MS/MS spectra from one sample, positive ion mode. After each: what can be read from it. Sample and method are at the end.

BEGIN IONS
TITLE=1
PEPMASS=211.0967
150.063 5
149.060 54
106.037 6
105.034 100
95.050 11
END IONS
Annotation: [M+H]+ of C11H14O4, probably 2-(2-Hydroxyethoxy)ethyl benzoate, O=C(OCCOCCO)c1ccccc1. Likely class: Benzene and substituted derivatives. RT = 0.0 min.
Assigned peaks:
149.060 C9H9O2+ loss of C2H6O2
105.034 C7H5O+ benzoyl
95.050 C6H7O+
Chance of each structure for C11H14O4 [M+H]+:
2-(2-Hydroxyethoxy)ethyl benzoate, O=C(OCCOCCO)c1ccccc1 (76%)
something else (24%)

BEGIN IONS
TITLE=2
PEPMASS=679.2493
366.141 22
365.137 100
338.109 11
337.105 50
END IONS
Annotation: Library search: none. Candidate ion formulas, none certain: C29H43O18+, score 0.18. RT = 0.1 min

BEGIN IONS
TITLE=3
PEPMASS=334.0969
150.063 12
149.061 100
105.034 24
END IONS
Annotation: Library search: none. No confident formula. RT = 0.2 min

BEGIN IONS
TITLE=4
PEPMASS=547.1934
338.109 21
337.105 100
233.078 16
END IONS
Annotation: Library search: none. Candidate ion formulas, none certain: C26H31N2O11+, score 0.11. RT = 0.2 min

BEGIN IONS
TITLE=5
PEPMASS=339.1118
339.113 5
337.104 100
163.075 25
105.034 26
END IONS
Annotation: [M+Na]+ of C18H18O5; best candidate, uncertain: Diethylene glycol dibenzoate, O=C(OCCOCCOC(=O)c1ccccc1)c1ccccc1. What was isolated is the M+2 isotope of that ion. RT = 0.2 min

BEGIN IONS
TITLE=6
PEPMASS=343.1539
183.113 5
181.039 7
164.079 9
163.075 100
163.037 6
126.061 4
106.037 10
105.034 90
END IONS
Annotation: [M+H]+ of C20H22O5; best candidate, uncertain: Di(propylene glycol) dibenzoate, CC(COCC(C)OC(=O)c1ccccc1)OC(=O)c1ccccc1. Likely class: Benzene and substituted derivatives. RT = 0.3 min.
Assigned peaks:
163.075 C10H11O2+
105.034 C7H5O+
Chance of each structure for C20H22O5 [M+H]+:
Di(propylene glycol) dibenzoate, CC(COCC(C)OC(=O)c1ccccc1)OC(=O)c1ccccc1 (60%)
2-(2-benzoyloxypropoxy)propyl benzoate, CC(COC(=O)c1ccccc1)OCC(C)OC(=O)c1ccccc1 (11%)
3-(3-benzoyloxypropoxy)propyl benzoate, O=C(OCCCOCCCOC(=O)c1ccccc1)c1ccccc1 (10%)
2-(1-benzoyloxypropan-2-yloxy)propyl benzoate, CC(COC(=O)c1ccccc1)OC(C)COC(=O)c1ccccc1 (9%)
something else (10%)

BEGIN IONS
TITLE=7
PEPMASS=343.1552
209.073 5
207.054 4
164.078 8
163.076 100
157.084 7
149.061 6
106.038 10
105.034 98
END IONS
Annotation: [M+H]+ of C20H22O5; best candidate, uncertain: Di(propylene glycol) dibenzoate, CC(COCC(C)OC(=O)c1ccccc1)OC(=O)c1ccccc1. Likely class: Benzene and substituted derivatives. RT = 0.7 min.
Assigned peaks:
163.076 C10H11O2+
157.084 C8H13O3+
149.061 C9H9O2+
105.034 C7H5O+
Chance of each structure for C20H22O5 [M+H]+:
Di(propylene glycol) dibenzoate, CC(COCC(C)OC(=O)c1ccccc1)OC(=O)c1ccccc1 (60%)
2-(2-benzoyloxypropoxy)propyl benzoate, CC(COC(=O)c1ccccc1)OCC(C)OC(=O)c1ccccc1 (11%)
3-(3-benzoyloxypropoxy)propyl benzoate, O=C(OCCCOCCCOC(=O)c1ccccc1)c1ccccc1 (10%)
2-(1-benzoyloxypropan-2-yloxy)propyl benzoate, CC(COC(=O)c1ccccc1)OC(C)COC(=O)c1ccccc1 (9%)
something else (10%)

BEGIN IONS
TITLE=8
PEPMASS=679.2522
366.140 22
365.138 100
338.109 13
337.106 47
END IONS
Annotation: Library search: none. Candidate ion formulas, none certain: C40H39O10+, score 0.14. RT = 0.7 min

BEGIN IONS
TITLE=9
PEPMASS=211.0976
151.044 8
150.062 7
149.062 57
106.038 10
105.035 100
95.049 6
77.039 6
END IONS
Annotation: [M+H]+ of C11H14O4, probably 2-(2-Hydroxyethoxy)ethyl benzoate, O=C(OCCOCCO)c1ccccc1. Likely class: Benzene and substituted derivatives. RT = 0.9 min.
Assigned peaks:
149.062 C9H9O2+ loss of C2H6O2
105.035 C7H5O+ benzoyl
95.049 C6H7O+
77.039 C6H5+ phenyl
Chance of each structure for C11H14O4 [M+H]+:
2-(2-Hydroxyethoxy)ethyl benzoate, O=C(OCCOCCO)c1ccccc1 (75%)
something else (25%)

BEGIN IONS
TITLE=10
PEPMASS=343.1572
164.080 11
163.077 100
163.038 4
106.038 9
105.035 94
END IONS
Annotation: [M+H]+ of C20H22O5; best candidate, uncertain: Di(propylene glycol) dibenzoate, CC(COCC(C)OC(=O)c1ccccc1)OC(=O)c1ccccc1. Likely class: Benzene and substituted derivatives. RT = 1.2 min.
Assigned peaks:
163.077 C10H11O2+
163.038 C9H7O3+
105.035 C7H5O+
Chance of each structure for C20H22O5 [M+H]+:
Di(propylene glycol) dibenzoate, CC(COCC(C)OC(=O)c1ccccc1)OC(=O)c1ccccc1 (61%)
2-(2-benzoyloxypropoxy)propyl benzoate, CC(COC(=O)c1ccccc1)OCC(C)OC(=O)c1ccccc1 (11%)
3-(3-benzoyloxypropoxy)propyl benzoate, O=C(OCCCOCCCOC(=O)c1ccccc1)c1ccccc1 (10%)
2-(1-benzoyloxypropan-2-yloxy)propyl benzoate, CC(COC(=O)c1ccccc1)OC(C)COC(=O)c1ccccc1 (9%)
something else (9%)

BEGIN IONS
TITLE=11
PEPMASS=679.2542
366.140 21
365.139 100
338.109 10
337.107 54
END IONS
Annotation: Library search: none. Candidate ion formulas, none certain: C40H39O10+, score 0.13. RT = 1.3 min

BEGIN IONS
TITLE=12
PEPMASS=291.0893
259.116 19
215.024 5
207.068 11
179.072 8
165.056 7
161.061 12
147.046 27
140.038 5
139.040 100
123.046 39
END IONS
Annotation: [M+H]+ of C15H14O6, probably epicatechin, Oc1cc(O)c2c(c1)OC(c1ccc(O)c(O)c1)C(O)C2. Likely class: Flavonoids. RT = 1.5 min.
Assigned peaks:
207.068 C11H11O4+ loss of C4H4O2
179.072 C10H11O3+
165.056 C9H9O3+
161.061 C10H9O2+
147.046 C9H7O2+
139.040 C7H7O3+
123.046 C7H7O2+
Chance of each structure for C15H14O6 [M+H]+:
epicatechin, Oc1cc(O)c2c(c1)OC(c1ccc(O)c(O)c1)C(O)C2 (82%)
something else (18%)

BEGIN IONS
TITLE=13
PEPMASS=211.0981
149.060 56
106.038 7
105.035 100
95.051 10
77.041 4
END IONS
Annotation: [M+H]+ of C11H14O4, probably 2-(2-Hydroxyethoxy)ethyl benzoate, O=C(OCCOCCO)c1ccccc1. Likely class: Benzene and substituted derivatives. RT = 1.5 min.
Assigned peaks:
149.060 C9H9O2+ loss of C2H6O2
105.035 C7H5O+ benzoyl
95.051 C6H7O+
Chance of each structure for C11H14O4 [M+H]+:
2-(2-Hydroxyethoxy)ethyl benzoate, O=C(OCCOCCO)c1ccccc1 (75%)
something else (25%)

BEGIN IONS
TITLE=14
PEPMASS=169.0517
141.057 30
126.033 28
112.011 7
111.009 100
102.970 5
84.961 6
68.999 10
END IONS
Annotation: [M+H]+ of C8H8O4; best candidate, uncertain: 2,6-Dimethoxyquinone, COC1=CC(=O)C=C(OC)C1=O. Likely class: Organooxygen compounds. A better scan would help confirm this. RT = 1.7 min.
Assigned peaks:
141.057 C7H9O3+ loss of CO
111.009 C5H3O3+ loss of C3H6O
68.999 C3HO2+
Chance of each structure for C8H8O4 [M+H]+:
2,6-Dimethoxyquinone, COC1=CC(=O)C=C(OC)C1=O (56%)
2,5-Dimethoxy-1,4-benzoquinone, COC1=CC(=O)C(OC)=CC1=O (12%)
4,5-dimethoxycyclohexa-3,5-diene-1,2-dione, COC1=CC(=O)C(=O)C=C1OC (5%)
3,5-dimethoxycyclohexa-3,5-diene-1,2-dione, COC1=CC(=O)C(=O)C(OC)=C1 (3%)
something else (24%)

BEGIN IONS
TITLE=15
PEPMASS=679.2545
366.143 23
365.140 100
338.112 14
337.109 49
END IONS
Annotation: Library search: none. Candidate ion formulas, none certain: C40H39O10+, score 0.19. RT = 1.8 min

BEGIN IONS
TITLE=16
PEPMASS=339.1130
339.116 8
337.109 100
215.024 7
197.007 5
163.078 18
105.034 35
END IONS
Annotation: [M+Na]+ of C18H18O5; best candidate, uncertain: Diethylene glycol dibenzoate, O=C(OCCOCCOC(=O)c1ccccc1)c1ccccc1. What was isolated is the M+2 isotope of that ion. RT = 1.9 min

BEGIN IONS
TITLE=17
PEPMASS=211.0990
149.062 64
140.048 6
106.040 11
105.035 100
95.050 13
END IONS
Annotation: [M+H]+ of C11H14O4, probably 2-(2-Hydroxyethoxy)ethyl benzoate, O=C(OCCOCCO)c1ccccc1. Likely class: Benzene and substituted derivatives. RT = 2.0 min.
Assigned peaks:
105.035 C7H5O+ benzoyl
95.050 C6H7O+
Chance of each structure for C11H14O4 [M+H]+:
2-(2-Hydroxyethoxy)ethyl benzoate, O=C(OCCOCCO)c1ccccc1 (75%)
something else (25%)

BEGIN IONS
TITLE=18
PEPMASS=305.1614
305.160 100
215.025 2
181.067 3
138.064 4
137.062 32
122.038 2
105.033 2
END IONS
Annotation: Tentative composition C12H26NaO7+. This ion alone may not settle the call. RT = 2.1 min

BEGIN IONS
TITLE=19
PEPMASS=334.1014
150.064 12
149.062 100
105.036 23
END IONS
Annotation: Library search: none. Candidate ion formulas, none certain: C16H17FN3O2S+, score 0.10. RT = 2.1 min

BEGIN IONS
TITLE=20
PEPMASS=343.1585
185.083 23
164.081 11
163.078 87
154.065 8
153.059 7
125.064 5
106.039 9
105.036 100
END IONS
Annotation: Tentative composition C20H23O5+. A better scan would help confirm this. Some main peaks are unassigned, so the spectrum may be mixed. RT = 2.3 min

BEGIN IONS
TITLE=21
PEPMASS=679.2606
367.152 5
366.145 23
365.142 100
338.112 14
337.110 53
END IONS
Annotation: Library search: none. Candidate ion formulas, none certain: C33H43O15+, score 0.40. RT = 2.3 min

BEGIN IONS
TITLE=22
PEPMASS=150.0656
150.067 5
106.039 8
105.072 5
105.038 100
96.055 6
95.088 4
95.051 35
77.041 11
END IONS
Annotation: Tentative composition C7H8N3O+. A better scan would help confirm this. Some main peaks are unassigned, so the spectrum may be mixed. RT = 2.4 min

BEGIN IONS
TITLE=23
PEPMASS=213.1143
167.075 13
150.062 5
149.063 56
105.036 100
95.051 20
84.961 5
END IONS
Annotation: Ion C11H17O4+, likely [M+H]+ of C11H16O4; structure open. A better scan would help confirm this. RT = 2.4 min.
Assigned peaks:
105.036 C7H5O+
95.051 C6H7O+
Chance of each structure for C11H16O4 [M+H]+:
4-(3-hydroxypropyl)-2,6-dimethoxyphenol, COc1cc(CCCO)cc(OC)c1O (10%)
2-[2-hydroxyethoxy(phenyl)methoxy]ethanol, OCCOC(OCCO)c1ccccc1 (3%)
something else (87%)

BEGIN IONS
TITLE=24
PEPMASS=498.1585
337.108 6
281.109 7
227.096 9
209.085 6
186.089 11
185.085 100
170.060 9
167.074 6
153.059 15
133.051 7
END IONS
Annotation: Tentative composition C19H29N3NaO9S+. This ion alone may not settle the call. RT = 2.5 min.
Assigned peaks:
227.096 C8H19O5S+
209.085 C8H17O4S+
167.074 C6H15O3S+
153.059 C5H13O3S+
133.051 C5H9O4+

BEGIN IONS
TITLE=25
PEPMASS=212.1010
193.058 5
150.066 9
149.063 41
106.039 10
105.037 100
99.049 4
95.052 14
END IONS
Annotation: Tentative composition C11H15O4+. What was isolated is the M+1 isotope of that ion. RT = 2.6 min

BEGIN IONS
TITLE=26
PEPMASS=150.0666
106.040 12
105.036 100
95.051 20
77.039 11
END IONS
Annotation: Ion C7H8N3O+, likely [M+H]+ of C7H7N3O; structure open. Some main peaks are unassigned, so the spectrum may be mixed. RT = 2.7 min

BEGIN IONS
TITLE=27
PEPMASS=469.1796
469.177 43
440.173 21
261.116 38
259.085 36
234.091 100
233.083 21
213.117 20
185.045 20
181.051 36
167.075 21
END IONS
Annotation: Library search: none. Candidate ion formulas, none certain: C25H29N2O5S+, score 0.10. RT = 2.8 min

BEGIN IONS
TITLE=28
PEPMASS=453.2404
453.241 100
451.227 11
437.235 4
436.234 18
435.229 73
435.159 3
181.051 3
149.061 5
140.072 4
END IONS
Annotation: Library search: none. Candidate ion formulas, none certain: C26H33N2O5+, score 0.60. The first would be C26H32N2O5 as [M+H]+. Assuming C26H33N2O5+: fragments: 435.229 C26H31N2O4+, 181.051 C9H9O4+, 149.061 C9H9O2+, 140.072 C7H10NO2+. Mass differences fit H2O to 435.229. RT = 2.9 min

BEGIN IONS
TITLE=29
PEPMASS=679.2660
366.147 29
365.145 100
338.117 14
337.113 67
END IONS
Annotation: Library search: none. Candidate ion formulas, none certain: C33H43O15+, score 0.15. RT = 2.9 min

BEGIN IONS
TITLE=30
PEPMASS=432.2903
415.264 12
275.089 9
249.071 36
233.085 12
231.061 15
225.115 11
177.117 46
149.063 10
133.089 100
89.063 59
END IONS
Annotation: Tentative composition C24H38N3O4+. A better scan would help confirm this. RT = 3.0 min.
Assigned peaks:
415.264 C24H35N2O4+ loss of NH3

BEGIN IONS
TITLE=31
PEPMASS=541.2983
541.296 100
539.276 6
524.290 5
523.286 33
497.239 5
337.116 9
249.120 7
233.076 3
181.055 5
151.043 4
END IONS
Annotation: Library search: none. Candidate ion formulas, none certain: C23H45N2O12+, score 0.20. Mass differences fit H2O to 523.286. RT = 3.1 min

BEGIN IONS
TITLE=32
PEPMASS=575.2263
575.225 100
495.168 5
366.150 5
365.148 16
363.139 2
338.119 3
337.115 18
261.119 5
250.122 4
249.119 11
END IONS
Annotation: Tentative composition C31H36NaO9+. A better scan would help confirm this. RT = 3.3 min

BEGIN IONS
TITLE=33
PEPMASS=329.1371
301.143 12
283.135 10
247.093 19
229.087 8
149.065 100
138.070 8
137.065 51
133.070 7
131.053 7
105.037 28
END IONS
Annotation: Tentative composition C19H21O5+. A better scan would help confirm this. Some main peaks are unassigned, so the spectrum may be mixed. RT = 3.4 min

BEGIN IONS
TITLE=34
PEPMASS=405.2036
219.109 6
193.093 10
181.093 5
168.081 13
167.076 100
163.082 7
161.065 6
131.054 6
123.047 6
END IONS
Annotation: Tentative composition C21H29N2O6+. This ion alone may not settle the call. Some main peaks are unassigned, so the spectrum may be mixed. RT = 3.5 min

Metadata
Organism: Homo sapiens
Mass spectrometer: maXis
Preparation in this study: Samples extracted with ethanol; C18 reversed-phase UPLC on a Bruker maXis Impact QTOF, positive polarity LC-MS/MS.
Clinical group: healthy late preterm infant
Material: skin swab
Method: C18 RP-UPLC maXis Impact positive mode
Tags: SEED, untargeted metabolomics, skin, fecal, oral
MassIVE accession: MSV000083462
